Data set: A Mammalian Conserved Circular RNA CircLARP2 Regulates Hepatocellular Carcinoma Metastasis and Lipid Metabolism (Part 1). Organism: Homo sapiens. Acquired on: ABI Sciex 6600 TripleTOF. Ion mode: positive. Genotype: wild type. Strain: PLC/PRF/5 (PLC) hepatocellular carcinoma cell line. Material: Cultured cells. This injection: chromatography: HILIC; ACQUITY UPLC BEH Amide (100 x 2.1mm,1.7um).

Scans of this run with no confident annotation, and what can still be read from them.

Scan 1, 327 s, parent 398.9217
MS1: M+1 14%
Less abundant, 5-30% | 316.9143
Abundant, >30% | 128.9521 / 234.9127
Likely inorganic or metal-containing ion. (p = 0.80)

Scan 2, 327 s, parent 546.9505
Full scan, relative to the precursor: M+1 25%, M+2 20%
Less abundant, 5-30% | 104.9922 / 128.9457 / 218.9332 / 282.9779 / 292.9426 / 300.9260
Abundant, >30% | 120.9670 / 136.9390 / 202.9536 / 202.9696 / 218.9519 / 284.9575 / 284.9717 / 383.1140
Likely inorganic or metal-containing ion. (p = 0.65)

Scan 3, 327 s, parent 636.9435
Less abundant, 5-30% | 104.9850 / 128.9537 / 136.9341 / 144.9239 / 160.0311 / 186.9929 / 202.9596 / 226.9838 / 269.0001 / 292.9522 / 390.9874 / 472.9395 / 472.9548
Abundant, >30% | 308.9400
Likely inorganic or metal-containing ion. (p = 0.65)

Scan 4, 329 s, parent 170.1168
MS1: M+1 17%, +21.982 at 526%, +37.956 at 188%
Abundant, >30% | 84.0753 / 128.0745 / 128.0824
Ion formula probably C9H16NO2+. This scan alone may not settle the call.

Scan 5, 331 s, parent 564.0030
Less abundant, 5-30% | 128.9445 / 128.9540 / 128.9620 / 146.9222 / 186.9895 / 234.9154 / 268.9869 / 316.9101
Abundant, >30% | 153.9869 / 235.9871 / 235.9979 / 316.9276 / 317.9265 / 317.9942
Likely inorganic or metal-containing ion. (p = 0.65)

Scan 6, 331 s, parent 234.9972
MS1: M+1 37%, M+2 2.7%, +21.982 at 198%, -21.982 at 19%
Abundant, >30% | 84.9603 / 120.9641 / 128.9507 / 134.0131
Likely inorganic or metal-containing ion. (p = 0.80)

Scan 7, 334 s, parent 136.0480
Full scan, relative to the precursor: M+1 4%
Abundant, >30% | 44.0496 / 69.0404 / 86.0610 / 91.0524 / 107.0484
Ion formula probably C4H7N3NaO+. Another ion of the same compound would help confirm this.

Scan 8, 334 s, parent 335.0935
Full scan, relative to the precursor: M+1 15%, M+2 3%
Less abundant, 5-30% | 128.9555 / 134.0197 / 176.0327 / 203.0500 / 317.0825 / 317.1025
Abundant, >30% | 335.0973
Ion formula probably C11H20NaO10+. (p = 0.63).
Candidates for C11H20O10 [M+Na]+, with the chance of each: Vicianose, OC1COC(OCC2OC(O)C(O)C(O)C2O)C(O)C1O 0.28; other 0.72
Assigned peaks: 335.0973 = C11H20NaO10+ precursor; 317.0825 = C11H18NaO9+ (H2O lost)

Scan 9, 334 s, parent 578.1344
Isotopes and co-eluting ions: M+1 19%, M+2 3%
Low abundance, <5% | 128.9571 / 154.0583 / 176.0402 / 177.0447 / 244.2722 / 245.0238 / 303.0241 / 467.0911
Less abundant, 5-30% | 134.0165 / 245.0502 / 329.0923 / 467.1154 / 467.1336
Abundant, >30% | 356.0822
No confident formula. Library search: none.

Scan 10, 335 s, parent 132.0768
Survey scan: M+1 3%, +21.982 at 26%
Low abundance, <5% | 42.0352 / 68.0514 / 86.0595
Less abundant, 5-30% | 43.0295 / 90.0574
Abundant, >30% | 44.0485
Tentatively Creatine, CN(CC(=O)O)C(=N)N (C4H9N3O2, [M+H]+). Likely class: Carboxylic acids and derivatives. (p = 0.55).
Candidates for C4H9N3O2 [M+H]+, with the chance of each: Creatine, CN(CC(=O)O)C(=N)N 0.55; other 0.45
Assigned peaks: 44.0485 = C2H6N+ (C2H4N2O2 lost)

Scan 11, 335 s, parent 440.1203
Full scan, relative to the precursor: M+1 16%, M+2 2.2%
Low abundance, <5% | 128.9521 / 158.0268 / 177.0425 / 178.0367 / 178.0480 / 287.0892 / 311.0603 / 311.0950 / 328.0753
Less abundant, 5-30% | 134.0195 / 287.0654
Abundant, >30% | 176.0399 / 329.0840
Tentative formulas, best first: C14H29NNaO9P2+ (100% of fragment height). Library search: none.

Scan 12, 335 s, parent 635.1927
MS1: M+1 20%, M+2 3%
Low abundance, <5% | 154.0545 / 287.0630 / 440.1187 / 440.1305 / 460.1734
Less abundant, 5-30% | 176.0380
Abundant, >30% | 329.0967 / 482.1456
Tentative formulas, best first: C23H40O18P+ (100% of fragment height). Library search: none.

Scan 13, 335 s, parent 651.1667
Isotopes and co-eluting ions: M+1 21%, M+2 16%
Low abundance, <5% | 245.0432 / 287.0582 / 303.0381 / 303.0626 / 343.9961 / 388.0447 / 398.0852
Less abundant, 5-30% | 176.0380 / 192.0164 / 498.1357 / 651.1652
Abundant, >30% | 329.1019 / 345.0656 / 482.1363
Tentative formulas, best first: C28H31N2O16+ (94% of fragment height). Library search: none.

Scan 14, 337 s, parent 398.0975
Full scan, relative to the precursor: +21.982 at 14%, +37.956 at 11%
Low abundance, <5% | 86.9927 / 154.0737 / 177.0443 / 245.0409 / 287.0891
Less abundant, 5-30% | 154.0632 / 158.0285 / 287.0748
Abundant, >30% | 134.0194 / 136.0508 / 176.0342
Tentative formulas, best first: C19H16N3O7+ (95% of fragment height). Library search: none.

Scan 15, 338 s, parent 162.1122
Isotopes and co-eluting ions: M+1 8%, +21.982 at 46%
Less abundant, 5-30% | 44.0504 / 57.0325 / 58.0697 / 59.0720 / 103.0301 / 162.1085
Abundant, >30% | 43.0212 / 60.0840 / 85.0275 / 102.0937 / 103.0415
The ion is C7H16NO3+. This scan alone may not settle the call. Some main peaks are unassigned, so the spectrum may be mixed.

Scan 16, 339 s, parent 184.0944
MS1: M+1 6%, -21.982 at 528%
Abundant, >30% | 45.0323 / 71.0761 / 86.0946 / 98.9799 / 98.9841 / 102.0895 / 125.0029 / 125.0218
The ion is C7H15NNaO3+. Another ion of the same compound would help confirm this. Some main peaks are unassigned, so the spectrum may be mixed.

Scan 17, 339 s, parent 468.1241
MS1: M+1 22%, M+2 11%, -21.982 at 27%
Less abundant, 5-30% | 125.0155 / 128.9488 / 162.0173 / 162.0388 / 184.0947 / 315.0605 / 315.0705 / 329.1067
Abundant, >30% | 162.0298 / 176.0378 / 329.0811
No confident formula. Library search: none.

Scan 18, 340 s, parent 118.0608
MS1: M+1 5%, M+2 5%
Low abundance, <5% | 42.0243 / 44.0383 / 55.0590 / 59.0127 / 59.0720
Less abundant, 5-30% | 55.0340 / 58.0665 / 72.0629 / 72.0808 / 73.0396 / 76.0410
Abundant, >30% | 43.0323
C3H8N3O2+; most likely C3H7N3O2 as [M+H]+. No structure assigned. Some main peaks are unassigned, so the spectrum may be mixed.

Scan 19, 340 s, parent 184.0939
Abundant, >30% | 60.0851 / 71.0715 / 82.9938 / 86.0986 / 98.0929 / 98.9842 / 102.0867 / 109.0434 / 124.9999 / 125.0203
The ion is C7H15NNaO3+. Another ion of the same compound would help confirm this. Some main peaks are unassigned, so the spectrum may be mixed.

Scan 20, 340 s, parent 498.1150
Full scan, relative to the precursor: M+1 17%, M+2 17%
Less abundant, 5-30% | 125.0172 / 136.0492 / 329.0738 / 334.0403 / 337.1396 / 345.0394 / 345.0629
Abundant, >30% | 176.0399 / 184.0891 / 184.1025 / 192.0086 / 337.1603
Tentative formulas, best first: C20H24N3O10S+ (100% of fragment height). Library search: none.

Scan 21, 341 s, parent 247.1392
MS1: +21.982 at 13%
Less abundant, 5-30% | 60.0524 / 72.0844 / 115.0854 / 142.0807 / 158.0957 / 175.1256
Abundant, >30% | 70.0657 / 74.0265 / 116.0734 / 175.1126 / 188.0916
Ion formula probably C9H19N4O4+. This scan alone may not settle the call. Some main peaks are unassigned, so the spectrum may be mixed.

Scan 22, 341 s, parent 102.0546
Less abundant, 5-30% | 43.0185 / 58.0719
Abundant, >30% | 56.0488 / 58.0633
C4H8NO2+; most likely C4H7NO2 as [M+H]+. No structure assigned. The spectrum may be mixed.

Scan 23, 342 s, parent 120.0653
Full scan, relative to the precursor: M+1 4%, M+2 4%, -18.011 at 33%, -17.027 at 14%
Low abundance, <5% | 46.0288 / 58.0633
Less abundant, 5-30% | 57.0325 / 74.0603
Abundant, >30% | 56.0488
Tentatively threonine, CC(O)C(N)C(=O)O (C4H9NO3, [M+H]+). Likely class: Carboxylic acids and derivatives. (p = 0.51).
Candidates for C4H9NO3 [M+H]+, with the chance of each: threonine, CC(O)C(N)C(=O)O 0.51; N-(1,1-dihydroxypropan-2-yl)formamide, CC(NC=O)C(O)O 0.04; N-(1,2-dihydroxypropyl)formamide, CC(O)C(O)NC=O 0.03; other 0.42
Assigned peaks: 74.0603 = C3H8NO+ (CH2O2 lost); 57.0325 = C3H5O+ (CH5NO2 lost); 56.0488 = C3H6N+ (CH2O2 + H2O lost)

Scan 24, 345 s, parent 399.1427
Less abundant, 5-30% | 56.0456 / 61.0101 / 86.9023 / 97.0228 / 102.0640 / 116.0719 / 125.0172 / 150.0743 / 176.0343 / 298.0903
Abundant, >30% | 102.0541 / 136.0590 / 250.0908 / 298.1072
The ion is C15H23N6O5S+. This scan alone may not settle the call. (p = 0.98).
Assigned peaks: 298.0903 = C14H12N5O3+; 176.0343 = C9H6NO3+; 125.0172 = C5H5N2S+; 102.0541 = C4H8NO2+; 61.0101 = C2H5S+

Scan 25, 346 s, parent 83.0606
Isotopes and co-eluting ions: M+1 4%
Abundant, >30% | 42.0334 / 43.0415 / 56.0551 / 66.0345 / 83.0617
Ion formula probably C4H7N2+. May be an in-source fragment. (p = 0.68).
Assigned peaks: 66.0345 = C4H4N+ (NH3 lost); 42.0334 = C2H4N+ (C2H3N lost)

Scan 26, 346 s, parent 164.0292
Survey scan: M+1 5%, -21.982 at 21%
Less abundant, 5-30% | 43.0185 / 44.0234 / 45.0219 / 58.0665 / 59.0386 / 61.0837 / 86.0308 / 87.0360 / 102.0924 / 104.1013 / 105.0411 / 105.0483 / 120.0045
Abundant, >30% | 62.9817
No confident formula. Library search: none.

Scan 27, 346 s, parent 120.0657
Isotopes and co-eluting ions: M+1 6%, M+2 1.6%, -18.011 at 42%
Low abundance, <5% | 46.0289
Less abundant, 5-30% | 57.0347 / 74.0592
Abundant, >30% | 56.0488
Tentatively threonine, CC(O)C(N)C(=O)O (C4H9NO3, [M+H]+). (p = 0.51).
Candidates for C4H9NO3 [M+H]+, with the chance of each: threonine, CC(O)C(N)C(=O)O 0.51; N-(1,1-dihydroxypropan-2-yl)formamide, CC(NC=O)C(O)O 0.04; N-(1,2-dihydroxypropyl)formamide, CC(O)C(O)NC=O 0.03; other 0.42
Assigned peaks: 74.0592 = C3H8NO+ (CH2O2 lost); 57.0347 = C3H5O+ (CH5NO2 lost); 56.0488 = C3H6N+ (CH2O2 + H2O lost)

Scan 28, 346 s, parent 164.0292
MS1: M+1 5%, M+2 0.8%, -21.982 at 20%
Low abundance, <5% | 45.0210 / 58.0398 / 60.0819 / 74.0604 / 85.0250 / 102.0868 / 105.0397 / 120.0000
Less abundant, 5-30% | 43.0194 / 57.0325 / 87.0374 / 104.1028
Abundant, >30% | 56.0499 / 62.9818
By mass alone: 57.0325 C3H5O+. No confident formula. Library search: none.

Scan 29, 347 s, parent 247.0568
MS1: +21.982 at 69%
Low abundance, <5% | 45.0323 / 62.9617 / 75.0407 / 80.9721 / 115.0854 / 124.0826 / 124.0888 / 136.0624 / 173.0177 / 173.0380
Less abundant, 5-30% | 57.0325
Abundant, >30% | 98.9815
The ion is C6H16O8P+. Another ion of the same compound would help confirm this. Some main peaks are unassigned, so the spectrum may be mixed.
